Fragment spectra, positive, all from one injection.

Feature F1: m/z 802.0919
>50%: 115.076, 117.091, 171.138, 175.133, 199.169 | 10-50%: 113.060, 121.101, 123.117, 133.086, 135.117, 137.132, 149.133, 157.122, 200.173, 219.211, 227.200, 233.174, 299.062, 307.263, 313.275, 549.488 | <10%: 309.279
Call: By mass alone: 149.133 C11H17+, 137.132 C10H17+, 135.117 C10H15+, 123.117 C9H15+, 121.101 C9H13+, 117.091 C6H13O2+, 115.076 C6H11O2+, 113.060 C6H9O2+. Formula: undetermined. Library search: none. Eluted at 34.9 min.

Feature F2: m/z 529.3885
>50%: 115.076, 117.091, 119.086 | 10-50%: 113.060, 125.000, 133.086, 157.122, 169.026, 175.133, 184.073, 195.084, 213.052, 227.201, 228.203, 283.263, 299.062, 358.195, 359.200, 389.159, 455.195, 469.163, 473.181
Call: By mass alone: 119.086 C9H11+, 117.091 C6H13O2+, 115.076 C6H11O2+, 113.060 C6H9O2+. Formula: undetermined. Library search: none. Eluted at 34.9 min.

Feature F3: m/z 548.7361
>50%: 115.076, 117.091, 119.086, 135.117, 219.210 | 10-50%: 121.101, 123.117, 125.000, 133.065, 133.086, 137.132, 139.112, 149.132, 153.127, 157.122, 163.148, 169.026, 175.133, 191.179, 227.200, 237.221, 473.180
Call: By mass alone: 163.148 C12H19+, 137.132 C10H17+, 135.117 C10H15+, 123.117 C9H15+, 121.101 C9H13+, 119.086 C9H11+, 117.091 C6H13O2+, 115.076 C6H11O2+. Formula: undetermined. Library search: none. Eluted at 35.0 min.

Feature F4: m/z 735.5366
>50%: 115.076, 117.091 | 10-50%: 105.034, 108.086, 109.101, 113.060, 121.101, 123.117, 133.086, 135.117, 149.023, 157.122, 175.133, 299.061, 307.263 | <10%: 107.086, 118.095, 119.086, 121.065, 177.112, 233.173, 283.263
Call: By mass alone: 135.117 C10H15+, 123.117 C9H15+, 121.101 C9H13+, 119.086 C9H11+, 115.076 C6H11O2+, 109.101 C8H13+, 107.086 C8H11+. Formula: undetermined. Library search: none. Eluted at 35.0 min.

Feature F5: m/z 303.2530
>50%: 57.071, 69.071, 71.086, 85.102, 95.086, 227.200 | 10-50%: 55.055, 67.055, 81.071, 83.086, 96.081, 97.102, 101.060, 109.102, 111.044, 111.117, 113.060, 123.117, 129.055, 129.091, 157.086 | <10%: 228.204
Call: By mass alone: 111.117 C8H15+, 101.060 C5H9O2+, 97.102 C7H13+, 96.081 C6H10N+, 95.086 C7H11+, 85.102 C6H13+, 83.086 C6H11+, 81.071 C6H9+, 71.086 C5H11+, 69.071 C5H9+, 67.055 C5H7+, 57.071 C4H9+, 55.055 C4H7+. Formula: undetermined. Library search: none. Eluted at 35.0 min.

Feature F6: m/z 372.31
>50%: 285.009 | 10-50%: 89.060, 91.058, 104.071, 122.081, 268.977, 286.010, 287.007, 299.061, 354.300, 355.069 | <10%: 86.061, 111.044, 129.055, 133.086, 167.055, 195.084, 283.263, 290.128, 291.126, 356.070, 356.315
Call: By mass alone: 122.081 C4H12NO3+, 104.071 C4H10NO2+, 89.060 C4H9O2+, 86.061 C4H8NO+. Formula: undetermined. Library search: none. Eluted at 35.1 min.

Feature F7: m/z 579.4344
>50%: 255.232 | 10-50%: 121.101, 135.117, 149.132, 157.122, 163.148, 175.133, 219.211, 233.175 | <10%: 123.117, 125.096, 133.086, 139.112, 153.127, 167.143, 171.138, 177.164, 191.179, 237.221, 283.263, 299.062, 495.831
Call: By mass alone: 149.132 C11H17+, 135.117 C10H15+, 123.117 C9H15+, 121.101 C9H13+. Formula: undetermined. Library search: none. Eluted at 35.1 min.

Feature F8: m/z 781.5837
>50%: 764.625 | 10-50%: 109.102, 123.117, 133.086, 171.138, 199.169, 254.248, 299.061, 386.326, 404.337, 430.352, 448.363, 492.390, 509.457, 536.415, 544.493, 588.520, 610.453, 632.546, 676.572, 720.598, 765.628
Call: By mass alone: 123.117 C9H15+, 109.102 C8H13+. Formula: undetermined. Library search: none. Eluted at 35.1 min.

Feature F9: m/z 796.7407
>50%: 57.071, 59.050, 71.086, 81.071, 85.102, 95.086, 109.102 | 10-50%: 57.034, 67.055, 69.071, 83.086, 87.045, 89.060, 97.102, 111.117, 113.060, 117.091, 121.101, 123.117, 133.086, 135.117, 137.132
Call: By mass alone: 137.132 C10H17+, 135.117 C10H15+, 123.117 C9H15+, 121.101 C9H13+, 117.091 C6H13O2+, 113.060 C6H9O2+, 111.117 C8H15+, 109.102 C8H13+, 97.102 C7H13+, 95.086 C7H11+, 89.060 C4H9O2+, 87.045 C4H7O2+, 85.102 C6H13+, 83.086 C6H11+, 81.071 C6H9+, 71.086 C5H11+, 69.071 C5H9+, 67.055 C5H7+, 59.050 C3H7O+, 57.071 C4H9+, 57.034 C3H5O+. Possible markers: 89.060 (polyethylene glycol unit). Formula: undetermined. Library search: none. Eluted at 35.1 min.

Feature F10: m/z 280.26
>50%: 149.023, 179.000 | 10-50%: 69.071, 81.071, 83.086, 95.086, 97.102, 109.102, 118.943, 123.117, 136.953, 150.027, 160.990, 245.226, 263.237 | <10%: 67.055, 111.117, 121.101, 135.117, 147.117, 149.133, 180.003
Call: By mass alone: 69.071 C5H9+, 67.055 C5H7+. Formula: undetermined. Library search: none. Eluted at 35.1 min.

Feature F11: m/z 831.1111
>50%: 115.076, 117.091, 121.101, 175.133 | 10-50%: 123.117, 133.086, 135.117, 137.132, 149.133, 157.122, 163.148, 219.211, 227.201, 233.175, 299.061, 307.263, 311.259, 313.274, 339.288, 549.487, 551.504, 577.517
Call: By mass alone: 163.148 C12H19+, 149.133 C11H17+, 137.132 C10H17+, 135.117 C10H15+, 123.117 C9H15+, 121.101 C9H13+, 117.091 C6H13O2+, 115.076 C6H11O2+. Formula: undetermined. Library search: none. Eluted at 35.1 min.

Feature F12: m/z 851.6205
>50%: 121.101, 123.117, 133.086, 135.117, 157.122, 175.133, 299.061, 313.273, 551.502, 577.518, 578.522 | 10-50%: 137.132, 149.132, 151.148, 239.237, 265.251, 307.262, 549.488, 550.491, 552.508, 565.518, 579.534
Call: By mass alone: 151.148 C11H19+, 137.132 C10H17+, 135.117 C10H15+, 123.117 C9H15+, 121.101 C9H13+. Formula: undetermined. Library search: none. Eluted at 35.1 min.

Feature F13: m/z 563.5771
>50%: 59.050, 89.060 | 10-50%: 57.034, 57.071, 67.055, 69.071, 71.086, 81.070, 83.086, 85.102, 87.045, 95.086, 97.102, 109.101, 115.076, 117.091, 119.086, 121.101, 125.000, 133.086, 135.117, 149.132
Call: By mass alone: 149.132 C11H17+, 135.117 C10H15+, 121.101 C9H13+, 119.086 C9H11+, 115.076 C6H11O2+, 109.101 C8H13+, 97.102 C7H13+, 95.086 C7H11+, 89.060 C4H9O2+, 87.045 C4H7O2+, 85.102 C6H13+, 83.086 C6H11+, 81.070 C6H9+, 71.086 C5H11+, 69.071 C5H9+, 67.055 C5H7+, 59.050 C3H7O+, 57.071 C4H9+, 57.034 C3H5O+. Possible markers: 89.060 (polyethylene glycol unit). Formula: undetermined. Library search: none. Eluted at 35.1 min.

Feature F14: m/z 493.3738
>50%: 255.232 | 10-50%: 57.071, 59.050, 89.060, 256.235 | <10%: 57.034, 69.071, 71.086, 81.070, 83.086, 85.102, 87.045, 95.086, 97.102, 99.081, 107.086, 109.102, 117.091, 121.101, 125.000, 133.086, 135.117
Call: By mass alone: 109.102 C8H13+, 95.086 C7H11+, 89.060 C4H9O2+, 87.045 C4H7O2+, 85.102 C6H13+, 81.070 C6H9+, 71.086 C5H11+, 69.071 C5H9+, 59.050 C3H7O+, 57.071 C4H9+. Formula: undetermined. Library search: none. Eluted at 35.2 min.

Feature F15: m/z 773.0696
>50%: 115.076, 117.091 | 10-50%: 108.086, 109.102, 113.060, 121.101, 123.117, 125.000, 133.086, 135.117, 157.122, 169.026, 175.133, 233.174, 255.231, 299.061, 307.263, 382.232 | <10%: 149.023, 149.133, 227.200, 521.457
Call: By mass alone: 149.133 C11H17+, 135.117 C10H15+, 123.117 C9H15+, 121.101 C9H13+, 117.091 C6H13O2+, 115.076 C6H11O2+, 113.060 C6H9O2+, 109.102 C8H13+. Formula: undetermined. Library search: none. Eluted at 35.2 min.

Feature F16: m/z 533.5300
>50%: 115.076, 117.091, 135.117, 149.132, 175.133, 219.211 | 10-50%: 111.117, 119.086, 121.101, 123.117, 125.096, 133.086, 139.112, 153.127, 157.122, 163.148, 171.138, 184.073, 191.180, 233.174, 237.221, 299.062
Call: By mass alone: 149.132 C11H17+, 135.117 C10H15+, 123.117 C9H15+, 121.101 C9H13+, 119.086 C9H11+, 117.091 C6H13O2+, 115.076 C6H11O2+, 111.117 C8H15+. Formula: undetermined. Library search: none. Eluted at 35.2 min.

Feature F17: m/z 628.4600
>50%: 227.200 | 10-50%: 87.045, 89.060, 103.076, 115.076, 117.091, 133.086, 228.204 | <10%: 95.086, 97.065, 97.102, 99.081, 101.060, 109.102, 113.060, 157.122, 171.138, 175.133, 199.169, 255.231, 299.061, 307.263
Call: By mass alone: 117.091 C6H13O2+, 115.076 C6H11O2+, 113.060 C6H9O2+, 109.102 C8H13+, 103.076 C5H11O2+, 99.081 C6H11O+, 95.086 C7H11+, 89.060 C4H9O2+, 87.045 C4H7O2+. Possible markers: 89.060 (polyethylene glycol unit). Formula: undetermined. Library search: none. Eluted at 35.2 min.

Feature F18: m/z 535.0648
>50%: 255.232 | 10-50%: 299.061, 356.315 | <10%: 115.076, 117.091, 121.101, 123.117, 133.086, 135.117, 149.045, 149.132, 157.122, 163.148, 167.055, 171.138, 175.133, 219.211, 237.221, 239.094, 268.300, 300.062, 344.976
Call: By mass alone: 135.117 C10H15+, 117.091 C6H13O2+, 115.076 C6H11O2+. Formula: undetermined. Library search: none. Eluted at 35.2 min.

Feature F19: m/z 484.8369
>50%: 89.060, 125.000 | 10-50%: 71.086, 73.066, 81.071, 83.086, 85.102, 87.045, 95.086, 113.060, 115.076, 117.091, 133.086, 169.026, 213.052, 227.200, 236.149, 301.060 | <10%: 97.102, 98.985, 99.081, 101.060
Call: By mass alone: 117.091 C6H13O2+, 115.076 C6H11O2+, 113.060 C6H9O2+, 101.060 C5H9O2+, 99.081 C6H11O+, 97.102 C7H13+, 95.086 C7H11+, 89.060 C4H9O2+, 87.045 C4H7O2+, 85.102 C6H13+, 83.086 C6H11+, 81.071 C6H9+, 73.066 C4H9O+, 71.086 C5H11+. Possible markers: 89.060 (polyethylene glycol unit). Formula: undetermined. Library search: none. Eluted at 35.2 min.

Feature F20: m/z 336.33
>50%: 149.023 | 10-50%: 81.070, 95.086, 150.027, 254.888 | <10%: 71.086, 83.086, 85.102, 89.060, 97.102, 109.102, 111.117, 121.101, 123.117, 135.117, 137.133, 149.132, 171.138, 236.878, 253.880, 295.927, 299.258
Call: By mass alone: 109.102 C8H13+, 97.102 C7H13+, 95.086 C7H11+, 83.086 C6H11+, 81.070 C6H9+, 71.086 C5H11+. Formula: undetermined. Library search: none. Eluted at 35.3 min.

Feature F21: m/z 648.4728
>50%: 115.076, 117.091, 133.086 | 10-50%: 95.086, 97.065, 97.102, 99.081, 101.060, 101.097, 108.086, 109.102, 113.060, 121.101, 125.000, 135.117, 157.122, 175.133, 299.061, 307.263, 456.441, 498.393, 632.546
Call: By mass alone: 135.117 C10H15+, 121.101 C9H13+, 117.091 C6H13O2+, 115.076 C6H11O2+, 113.060 C6H9O2+, 109.102 C8H13+, 101.097 C6H13O+, 101.060 C5H9O2+, 99.081 C6H11O+, 97.102 C7H13+, 97.065 C6H9O+, 95.086 C7H11+. Formula: undetermined. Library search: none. Eluted at 35.3 min.

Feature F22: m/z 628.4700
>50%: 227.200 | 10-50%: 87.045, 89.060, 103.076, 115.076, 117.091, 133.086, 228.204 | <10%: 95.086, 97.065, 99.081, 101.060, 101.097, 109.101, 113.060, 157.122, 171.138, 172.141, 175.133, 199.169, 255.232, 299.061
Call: By mass alone: 117.091 C6H13O2+, 115.076 C6H11O2+, 103.076 C5H11O2+, 99.081 C6H11O+, 95.086 C7H11+, 89.060 C4H9O2+, 87.045 C4H7O2+. Possible markers: 89.060 (polyethylene glycol unit). Formula: undetermined. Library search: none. Eluted at 35.4 min.

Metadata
Species: Theonella swinhoei
Instrument: Q Exactive
Preparation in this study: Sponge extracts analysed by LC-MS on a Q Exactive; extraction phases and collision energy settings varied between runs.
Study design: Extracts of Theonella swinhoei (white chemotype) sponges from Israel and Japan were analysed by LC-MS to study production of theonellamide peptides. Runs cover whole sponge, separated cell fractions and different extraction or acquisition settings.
Title: Theonella swinhoei (white chemotype)
